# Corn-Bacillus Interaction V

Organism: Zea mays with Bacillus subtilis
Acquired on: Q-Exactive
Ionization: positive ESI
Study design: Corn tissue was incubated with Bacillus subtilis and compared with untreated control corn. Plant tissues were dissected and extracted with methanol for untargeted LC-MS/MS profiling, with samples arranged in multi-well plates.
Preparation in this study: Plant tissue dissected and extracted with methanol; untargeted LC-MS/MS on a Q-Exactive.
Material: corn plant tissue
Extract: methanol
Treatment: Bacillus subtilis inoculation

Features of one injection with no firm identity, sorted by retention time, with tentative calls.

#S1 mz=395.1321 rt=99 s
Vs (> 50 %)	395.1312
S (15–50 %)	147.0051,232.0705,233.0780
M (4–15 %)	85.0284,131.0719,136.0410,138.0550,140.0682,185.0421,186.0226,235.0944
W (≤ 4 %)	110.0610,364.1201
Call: [M+Na]+ of C17H24O9; a weak lead is Syringin, COc1cc(C=CCO)cc(OC)c1OC1OC(CO)C(O)C(O)C1O or something close to it. Confidence 0.56.
Peak formulas, by exact mass: 85.0284 C4H5O2+ | 147.0051 C6H4NaO3+ | 185.0421 C6H10NaO5+ | 232.0705 C11H13NaO4+• | 233.0780 C11H14NaO4+ | 235.0944 C11H16NaO4+ | 395.1312 precursor
Structure candidates for C17H24O9 [M+Na]+, most likely first: 35% Syringin, COc1cc(C=CCO)cc(OC)c1OC1OC(CO)C(O)C(O)C1O | 6% COc1cc(C=CCO)cc(CO)c1OC1OC(CO)C(O)C(O)C1O | 59% none of these

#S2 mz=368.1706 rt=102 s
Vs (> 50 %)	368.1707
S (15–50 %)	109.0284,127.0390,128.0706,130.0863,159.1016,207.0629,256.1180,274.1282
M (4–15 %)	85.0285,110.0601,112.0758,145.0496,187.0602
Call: Tentative composition C18H26NO7+. A better scan would help confirm this. Confidence 0.66.
Peak formulas, by exact mass: 85.0285 C4H5O2+ | 109.0284 C6H5O2+ | 110.0601 C6H8NO+ | 112.0758 C6H10NO+ | 127.0390 C6H7O3+ | 128.0706 C6H10NO2+ | 130.0863 C6H12NO2+ | 145.0496 C6H9O4+ | 159.1016 C8H15O3+ | 187.0602 C8H11O5+ | 256.1180 C12H18NO5+ | 274.1282 C12H20NO6+ loss of C6H6O | 368.1707 precursor

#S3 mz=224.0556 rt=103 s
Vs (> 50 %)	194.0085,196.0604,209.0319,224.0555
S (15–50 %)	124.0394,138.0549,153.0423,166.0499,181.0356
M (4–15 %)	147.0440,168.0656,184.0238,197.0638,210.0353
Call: Ion C10H10NO5+, likely [M+H]+ of C10H9NO5; structure open. Confidence 0.81.
Peak formulas, by exact mass: 124.0394 C6H6NO2+ | 138.0549 C7H8NO2+ loss of C3H2O3 | 147.0440 C9H7O2+ loss of CH3NO3 | 153.0423 C7H7NO3+• | 166.0499 C8H8NO3+ loss of C2H2O2 | 168.0656 C8H10NO3+ loss of C2O2 | 184.0238 C7H6NO5+ loss of C3H4 | 196.0604 C9H10NO4+ loss of CO | 209.0319 C9H7NO5+• | 224.0555 precursor

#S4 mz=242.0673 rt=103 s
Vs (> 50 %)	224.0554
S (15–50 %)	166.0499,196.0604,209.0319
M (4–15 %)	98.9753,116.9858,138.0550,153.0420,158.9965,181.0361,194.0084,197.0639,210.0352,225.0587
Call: Tentative composition C10H12NO6+. Confidence 0.68.
Peak formulas, by exact mass: 138.0550 C7H8NO2+ | 166.0499 C8H8NO3+ loss of C2H4O3 | 196.0604 C9H10NO4+ loss of CH2O2 | 209.0319 C9H7NO5+• | 224.0554 C10H10NO5+ loss of H2O
Structure candidates for C10H11NO6 [M+H]+, most likely first: 26% 2,4-Dihydroxy-7,8-dimethoxy-2H-1,4-benzoxazin-3(4H)-one, COc1ccc2c(c1OC)OC(O)C(=O)N2O | 9% 6-amino-4,7-dimethoxy-1,3-benzodioxole-5-carboxylic acid, COc1c(N)c(C(=O)O)c(OC)c2c1OCO2 | 3% 2,4-Dihydroxy-6,7-dimethoxy-2H-1,4-benzoxazin-3(4H)-one, COc1cc2c(cc1OC)N(O)C(=O)C(O)O2 | 62% none of these

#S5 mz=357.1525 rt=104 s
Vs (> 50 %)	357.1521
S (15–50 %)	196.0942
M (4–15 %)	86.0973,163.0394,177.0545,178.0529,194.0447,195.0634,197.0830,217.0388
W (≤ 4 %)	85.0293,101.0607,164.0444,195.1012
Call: Low-mass fragments fit 86.0973 C5H12N+, 85.0293 C4H5O2+. Commonly read as 86.0973 (leucine or isoleucine immonium), though other structures fit. Formula: undetermined. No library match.

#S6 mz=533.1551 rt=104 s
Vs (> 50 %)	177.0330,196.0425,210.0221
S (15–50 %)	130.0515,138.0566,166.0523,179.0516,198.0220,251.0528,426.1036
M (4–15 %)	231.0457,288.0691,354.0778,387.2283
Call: Ion C20H29N4O11S+, likely [M+H]+ of C20H28N4O11S; structure open. Confidence 0.79.
Peak formulas, by exact mass: 179.0516 C10H11OS+ | 196.0425 C9H10NO2S+ | 198.0220 C8H8NO3S+ | 210.0221 C9H8NO3S+ | 231.0457 C4H11N2O9+ | 251.0528 C16H11OS+ | 288.0691 C15H14NO3S+ | 426.1036 C18H20NO11+

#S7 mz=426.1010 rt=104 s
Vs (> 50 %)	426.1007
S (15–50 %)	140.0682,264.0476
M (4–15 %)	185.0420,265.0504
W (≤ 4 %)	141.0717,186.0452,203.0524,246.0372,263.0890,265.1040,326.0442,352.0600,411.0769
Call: Ion C16H21NNaO11+, likely [M+Na]+ of C16H21NO11; structure open. Confidence 0.82.
Peak formulas, by exact mass: 140.0682 C5H11NNaO2+ | 185.0420 C6H10NaO5+ | 203.0524 C6H12NaO6+ | 264.0476 C10H11NNaO6+ | 265.1040 C12H18NaO5+ | 411.0769 C15H18NNaO11+• | 426.1007 precursor
Structure candidates for C16H21NO11 [M+Na]+, most likely first: 13% COc1ccc2c(c1OC)OC(OC1OC(CO)C(O)C(O)C1O)C(=O)N2O | 87% none of these

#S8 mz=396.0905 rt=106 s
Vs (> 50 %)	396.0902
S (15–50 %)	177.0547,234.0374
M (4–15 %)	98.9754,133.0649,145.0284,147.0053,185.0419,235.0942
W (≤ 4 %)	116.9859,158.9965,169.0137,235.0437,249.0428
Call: [M+Na]+ of C15H19NO10; a weak lead is DIMBOA + O-Hex, COc1ccc2c(c1)OC(OC1OC(CO)C(O)C(O)C1O)C(=O)N2O or something close to it. A better scan would help confirm this. Confidence 0.63.
Peak formulas, by exact mass: 133.0649 C9H9O+ | 145.0284 C9H5O2+ | 147.0053 C6H4NaO3+ | 169.0137 C7H5O5+ | 177.0547 C10H9O3+ | 185.0419 C6H10NaO5+ | 234.0374 C9H9NNaO5+ | 235.0942 C11H16NaO4+ | 396.0902 precursor
Structure candidates for C15H19NO10 [M+Na]+, most likely first: 63% DIMBOA + O-Hex, COc1ccc2c(c1)OC(OC1OC(CO)C(O)C(O)C1O)C(=O)N2O | 3% COc1ccc2c(c1)OC(O)C(=O)N2OC1OC(CO)C(O)C(O)C1O | 34% none of these

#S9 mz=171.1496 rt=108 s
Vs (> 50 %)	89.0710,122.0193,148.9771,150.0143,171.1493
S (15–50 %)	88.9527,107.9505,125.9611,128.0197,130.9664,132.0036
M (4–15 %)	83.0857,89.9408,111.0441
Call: Tentative composition C9H19N2O+. The call may need more than this one scan. Much of the strong signal is not assigned to this ion.

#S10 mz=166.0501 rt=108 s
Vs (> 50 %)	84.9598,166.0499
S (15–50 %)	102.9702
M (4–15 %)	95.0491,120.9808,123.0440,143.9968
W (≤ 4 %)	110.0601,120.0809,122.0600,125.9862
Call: Composition C8H8NO3+; not identified further. May be an in-source fragment. Much of the strong signal is not assigned to this ion.

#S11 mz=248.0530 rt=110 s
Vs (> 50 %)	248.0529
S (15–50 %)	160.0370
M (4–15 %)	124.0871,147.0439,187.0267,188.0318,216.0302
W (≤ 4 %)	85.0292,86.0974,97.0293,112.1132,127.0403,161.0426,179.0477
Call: Ion C10H11NNaO5+, likely [M+Na]+ of C10H11NO5; structure open. Another ion of the same compound would help confirm this. Confidence 0.89.
Peak formulas, by exact mass: 85.0292 C4H5O2+ | 97.0293 C5H5O2+ | 147.0439 C9H7O2+ | 160.0370 C7H7NNaO2+ loss of C3H4O3 | 188.0318 C8H7NNaO3+ loss of C2H4O2 | 248.0529 precursor

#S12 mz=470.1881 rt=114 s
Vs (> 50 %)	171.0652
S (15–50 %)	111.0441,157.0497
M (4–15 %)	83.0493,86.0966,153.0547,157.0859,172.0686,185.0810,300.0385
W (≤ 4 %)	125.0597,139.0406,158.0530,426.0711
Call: Ion C18H32NO13+, likely [M+NH4]+ of C18H28O13; structure open. Confidence 0.90.
Peak formulas, by exact mass: 83.0493 C5H7O+ | 111.0441 C6H7O2+ | 153.0547 C8H9O3+ | 157.0497 C7H9O4+ | 157.0859 C8H13O3+ | 171.0652 C8H11O4+ | 185.0810 C9H13O4+

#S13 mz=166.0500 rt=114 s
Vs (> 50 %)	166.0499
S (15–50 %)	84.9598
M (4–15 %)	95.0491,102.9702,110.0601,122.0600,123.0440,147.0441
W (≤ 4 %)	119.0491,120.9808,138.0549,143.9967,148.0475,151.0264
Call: Composition C8H8NO3+; not identified further. May be an in-source fragment.

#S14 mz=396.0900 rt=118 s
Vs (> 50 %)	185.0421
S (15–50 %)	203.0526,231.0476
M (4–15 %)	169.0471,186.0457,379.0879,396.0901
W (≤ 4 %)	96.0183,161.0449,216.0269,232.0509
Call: Likely DIMBOA + O-Hex, COc1ccc2c(c1)OC(OC1OC(CO)C(O)C(O)C1O)C(=O)N2O or a close isomer (C15H19NO10, [M+Na]+). Confidence 0.86.
Peak formulas, by exact mass: 169.0471 C6H10NaO4+ | 185.0421 C6H10NaO5+ | 203.0526 C6H12NaO6+ | 231.0476 C7H12NaO7+ | 396.0901 precursor
Structure candidates for C15H19NO10 [M+Na]+, most likely first: 86% DIMBOA + O-Hex, COc1ccc2c(c1)OC(OC1OC(CO)C(O)C(O)C1O)C(=O)N2O | 14% none of these

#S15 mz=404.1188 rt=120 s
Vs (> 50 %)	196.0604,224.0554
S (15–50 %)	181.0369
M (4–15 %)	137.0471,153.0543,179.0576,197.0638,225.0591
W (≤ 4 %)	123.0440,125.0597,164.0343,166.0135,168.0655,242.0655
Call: [M+H]+ of C16H21NO11; a weak lead is COc1ccc2c(c1OC)OC(OC1OC(CO)C(O)C(O)C1O)C(=O)N2O or something close to it. Class: Organooxygen compounds. Confidence 0.58.
Peak formulas, by exact mass: 137.0471 C7H7NO2+• | 153.0543 C8H9O3+ | 181.0369 C8H7NO4+• | 196.0604 C9H10NO4+ | 224.0554 C10H10NO5+
Structure candidates for C16H21NO11 [M+H]+, most likely first: 58% COc1ccc2c(c1OC)OC(OC1OC(CO)C(O)C(O)C1O)C(=O)N2O | 3% COc1cc2c(cc1OC)N(O)C(=O)C(OC1OC(CO)C(O)C(O)C1O)O2 (in silico) | 39% none of these

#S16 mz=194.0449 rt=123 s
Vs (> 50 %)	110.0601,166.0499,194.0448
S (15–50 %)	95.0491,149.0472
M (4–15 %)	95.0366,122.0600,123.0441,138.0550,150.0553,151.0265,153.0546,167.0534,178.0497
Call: Composition C9H8NO4+; not identified further. Confidence 1.00.
Peak formulas, by exact mass: 95.0491 C6H7O+ loss of C3HNO3 | 110.0601 C6H8NO+ loss of C3O3 | 122.0600 C7H8NO+ loss of C2O3 | 123.0441 C7H7O2+ loss of C2HNO2 | 138.0550 C7H8NO2+ loss of C2O2 | 149.0472 C8H7NO2+• | 150.0553 C8H8NO2+ loss of CO2 | 166.0499 C8H8NO3+ loss of CO | 194.0448 precursor
Structure candidates, most likely first: 30% DIMBOA, COc1ccc2c(c1)OC(O)C(=O)N2O as [M+H-H2O]+ | 5% COc1ccc2c(c1)N(O)C(=O)C2=O as [M+H]+ | 65% none of these

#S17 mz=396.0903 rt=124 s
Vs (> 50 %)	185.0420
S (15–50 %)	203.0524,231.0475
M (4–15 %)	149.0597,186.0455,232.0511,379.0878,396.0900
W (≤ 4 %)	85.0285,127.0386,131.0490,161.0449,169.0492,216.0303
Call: Likely DIMBOA + O-Hex, COc1ccc2c(c1)OC(OC1OC(CO)C(O)C(O)C1O)C(=O)N2O or a close isomer (C15H19NO10, [M+Na]+). Confidence 0.85.
Peak formulas, by exact mass: 149.0597 C9H9O2+ | 185.0420 C6H10NaO5+ | 203.0524 C6H12NaO6+ | 231.0475 C7H12NaO7+ | 396.0900 precursor
Structure candidates for C15H19NO10 [M+Na]+, most likely first: 85% DIMBOA + O-Hex, COc1ccc2c(c1)OC(OC1OC(CO)C(O)C(O)C1O)C(=O)N2O | 15% none of these

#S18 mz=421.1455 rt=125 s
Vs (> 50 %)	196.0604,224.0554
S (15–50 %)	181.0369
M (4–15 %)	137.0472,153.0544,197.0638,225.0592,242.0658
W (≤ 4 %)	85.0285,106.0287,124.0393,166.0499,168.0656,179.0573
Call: Likely COc1ccc2c(c1OC)OC(OC1OC(CO)C(O)C(O)C1O)C(=O)N2O or a close isomer (C16H21NO11, [M+NH4]+). Class: Organooxygen compounds. Confidence 0.72.
Peak formulas, by exact mass: 153.0544 C8H9O3+ | 181.0369 C8H7NO4+• | 196.0604 C9H10NO4+ | 224.0554 C10H10NO5+ | 242.0658 C10H12NO6+
Structure candidates for C16H21NO11 [M+NH4]+, most likely first: 72% COc1ccc2c(c1OC)OC(OC1OC(CO)C(O)C(O)C1O)C(=O)N2O | 28% none of these

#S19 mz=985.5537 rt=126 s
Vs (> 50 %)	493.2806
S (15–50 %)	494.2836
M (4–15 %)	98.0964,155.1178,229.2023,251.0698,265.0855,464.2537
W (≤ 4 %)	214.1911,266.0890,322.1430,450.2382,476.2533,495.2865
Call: Tentative composition C56H73N8O8+. Confidence 0.62.
Peak formulas, by exact mass: 98.0964 C6H12N+ | 155.1178 C8H15N2O+ | 229.2023 C11H25N4O+ | 251.0698 C16H11O3+

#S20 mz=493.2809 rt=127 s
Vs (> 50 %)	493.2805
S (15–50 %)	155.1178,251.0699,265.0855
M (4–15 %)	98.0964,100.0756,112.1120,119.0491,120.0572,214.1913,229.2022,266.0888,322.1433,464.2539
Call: [M+H]+ of C28H36N4O4; a weak lead is O=C1C2c3cc(ccc3OC2c2ccc(O)cc2)C2CC(O)=NCCCN1CCCCNCCCN2 or something close to it. Class: 2-arylbenzofuran flavonoids. Confidence 0.52.
Peak formulas, by exact mass: 98.0964 C6H12N+ | 100.0756 C5H10NO+ | 112.1120 C7H14N+ | 119.0491 C8H7O+ | 120.0572 C8H8O+• | 155.1178 C8H15N2O+ | 214.1913 C11H24N3O+ | 229.2022 C11H25N4O+ | 251.0699 C16H11O3+ | 265.0855 C17H13O3+ | 322.1433 C20H20NO3+ | 464.2539 C27H34N3O4+ loss of CH3N | 493.2805 precursor
Structure candidates for C28H36N4O4 [M+H]+, most likely first: 35% O=C1C2c3cc(ccc3OC2c2ccc(O)cc2)C2CC(O)=NCCCN1CCCCNCCCN2 | 12% O=C1CC2NCCCNCCCCN(CCCN1)C(=O)C=Cc1ccc(O)c(c1)Oc1ccc2cc1 | 11% O=C1CC2NCCCNCCCCN(CCCN1)C(=O)C1c3c(cccc32)OC1c1ccc(O)cc1 | 6% O=C1CC2NCCCCNCCCN(CCCN1)C(=O)C1c3cc2ccc3OC1c1ccc(O)cc1 | 36% none of these

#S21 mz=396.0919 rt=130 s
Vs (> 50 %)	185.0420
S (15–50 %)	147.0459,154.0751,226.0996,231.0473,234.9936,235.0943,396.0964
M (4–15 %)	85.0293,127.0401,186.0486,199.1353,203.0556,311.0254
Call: [M+Na]+ of C15H19NO10; a weak lead is DIMBOA + O-Hex, COc1ccc2c(c1)OC(OC1OC(CO)C(O)C(O)C1O)C(=O)N2O or something close to it. A better scan would help confirm this. Confidence 0.61.
Peak formulas, by exact mass: 85.0293 C4H5O2+ | 185.0420 C6H10NaO5+ | 203.0556 C8H11O6+ | 231.0473 C7H12NaO7+ | 235.0943 C11H16NaO4+
Structure candidates for C15H19NO10 [M+Na]+, most likely first: 61% DIMBOA + O-Hex, COc1ccc2c(c1)OC(OC1OC(CO)C(O)C(O)C1O)C(=O)N2O | 39% none of these

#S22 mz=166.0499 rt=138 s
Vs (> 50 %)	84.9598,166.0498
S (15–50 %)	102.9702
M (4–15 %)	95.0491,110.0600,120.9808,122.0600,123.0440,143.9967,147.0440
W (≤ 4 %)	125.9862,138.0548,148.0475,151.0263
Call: Tentative composition C8H8NO3+. May be an in-source fragment. Much of the strong signal is not assigned to this ion.

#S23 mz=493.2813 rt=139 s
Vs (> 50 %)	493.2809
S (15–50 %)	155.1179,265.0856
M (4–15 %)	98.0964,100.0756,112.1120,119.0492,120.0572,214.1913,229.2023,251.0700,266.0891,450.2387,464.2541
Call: [M+H]+ of C28H36N4O4; a weak lead is O=C1C2c3cc(ccc3OC2c2ccc(O)cc2)C2CC(O)=NCCCN1CCCCNCCCN2 or something close to it. Confidence 0.51.
Peak formulas, by exact mass: 98.0964 C6H12N+ | 100.0756 C5H10NO+ | 112.1120 C7H14N+ | 119.0492 C8H7O+ | 120.0572 C8H8O+• | 155.1179 C8H15N2O+ | 214.1913 C11H24N3O+ | 229.2023 C11H25N4O+ | 251.0700 C16H11O3+ | 265.0856 C17H13O3+ | 450.2387 C26H32N3O4+ loss of C2H5N | 464.2541 C27H34N3O4+ loss of CH3N | 493.2809 precursor
Structure candidates for C28H36N4O4 [M+H]+, most likely first: 35% O=C1C2c3cc(ccc3OC2c2ccc(O)cc2)C2CC(O)=NCCCN1CCCCNCCCN2 | 12% O=C1CC2NCCCNCCCCN(CCCN1)C(=O)C=Cc1ccc(O)c(c1)Oc1ccc2cc1 | 11% O=C1CC2NCCCNCCCCN(CCCN1)C(=O)C1c3c(cccc32)OC1c1ccc(O)cc1 | 6% O=C1CC2NCCCCNCCCN(CCCN1)C(=O)C1c3cc2ccc3OC1c1ccc(O)cc1 | 36% none of these

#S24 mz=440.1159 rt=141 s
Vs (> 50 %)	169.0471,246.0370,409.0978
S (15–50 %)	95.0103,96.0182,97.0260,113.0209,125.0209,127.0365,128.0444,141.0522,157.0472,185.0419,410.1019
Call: Ion C17H23NNaO11+, likely [M+Na]+ of C17H23NO11; structure open. Confidence 0.78.
Peak formulas, by exact mass: 95.0103 C3H4NaO2+ | 97.0260 C3H6NaO2+ | 113.0209 C3H6NaO3+ | 125.0209 C4H6NaO3+ | 127.0365 C4H8NaO3+ | 141.0522 C5H10NaO3+ | 157.0472 C5H10NaO4+ | 169.0471 C6H10NaO4+ | 185.0419 C6H10NaO5+ | 246.0370 C10H9NNaO5+ | 409.0978 C16H20NNaO10+•
Structure candidates for C17H23NO11 [M+Na]+, most likely first: 44% HDM2BOA-glucoside, COc1ccc2c(c1OC)OC(OC1OC(CO)C(O)C(O)C1O)C(=O)N2OC | 56% none of these

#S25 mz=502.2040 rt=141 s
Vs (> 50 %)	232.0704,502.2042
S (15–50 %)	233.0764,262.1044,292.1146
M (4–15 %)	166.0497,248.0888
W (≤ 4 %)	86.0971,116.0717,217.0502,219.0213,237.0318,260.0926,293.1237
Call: Ion C24H33NNaO9+, likely [M+Na]+ of C24H33NO9; structure open. A better scan would help confirm this. Confidence 0.73.
Peak formulas, by exact mass: 166.0497 C8H8NO3+ | 217.0502 C12H9O4+ | 232.0704 C11H13NaO4+• | 248.0888 C11H15NNaO4+ | 262.1044 C12H17NNaO4+ | 292.1146 C13H19NNaO5+ | 502.2042 precursor
Structure candidates for C24H33NO9 [M+Na]+, most likely first: 14% COc1cc(C(NCCO)C(CO)Oc2c(OC)cc(C=CCO)cc2OC)cc(OC)c1O (in silico) | 86% none of these

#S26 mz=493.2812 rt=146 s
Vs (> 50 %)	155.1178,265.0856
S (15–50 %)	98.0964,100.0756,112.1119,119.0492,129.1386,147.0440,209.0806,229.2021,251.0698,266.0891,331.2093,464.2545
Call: Low-mass fragments fit 129.1386 C7H17N2+, 112.1119 C7H14N+, 98.0964 C6H12N+. Formula: undetermined. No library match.

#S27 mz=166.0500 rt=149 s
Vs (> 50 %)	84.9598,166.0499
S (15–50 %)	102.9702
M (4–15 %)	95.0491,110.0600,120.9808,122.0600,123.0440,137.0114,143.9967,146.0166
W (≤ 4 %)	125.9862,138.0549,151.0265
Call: Composition C8H8NO3+; not identified further. May be an in-source fragment. Much of the strong signal is not assigned to this ion.

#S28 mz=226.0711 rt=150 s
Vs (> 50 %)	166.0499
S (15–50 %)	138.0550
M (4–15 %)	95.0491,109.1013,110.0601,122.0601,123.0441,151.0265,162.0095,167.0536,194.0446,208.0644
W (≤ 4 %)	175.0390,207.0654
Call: [M+H]+ of C10H11NO5; best candidate, uncertain: HDMBOA, COc1ccc2c(c1)OC(O)C(=O)N2OC. Confidence 0.63.
Peak formulas, by exact mass: 95.0491 C6H7O+ | 110.0601 C6H8NO+ | 122.0601 C7H8NO+ | 123.0441 C7H7O2+ | 138.0550 C7H8NO2+ loss of C3H4O3 | 166.0499 C8H8NO3+ loss of C2H4O2 | 194.0446 C9H8NO4+ loss of CH4O
Structure candidates for C10H11NO5 [M+H]+, most likely first: 63% HDMBOA, COc1ccc2c(c1)OC(O)C(=O)N2OC | 4% 4-hydroxy-2,7-dimethoxy-1,4-benzoxazin-3-one, COc1ccc2c(c1)OC(OC)C(=O)N2O | 3% COC(=O)C(=O)Nc1cc(OC)ccc1O (in silico) | 30% none of these

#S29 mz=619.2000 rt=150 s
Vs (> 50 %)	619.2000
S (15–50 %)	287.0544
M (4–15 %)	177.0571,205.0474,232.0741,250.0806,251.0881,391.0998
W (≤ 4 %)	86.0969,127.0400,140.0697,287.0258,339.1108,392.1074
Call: Ion C28H36NaO14+, likely [M+Na]+ of C28H36O14; structure open. A better scan would help confirm this. Confidence 0.76.
Peak formulas, by exact mass: 205.0474 C9H10NaO4+ | 250.0806 C11H15NaO5+• | 251.0881 C11H16NaO5+ | 287.0258 C7H11O12+ | 287.0544 C15H11O6+ | 391.0998 C17H20NaO9+ | 619.2000 precursor
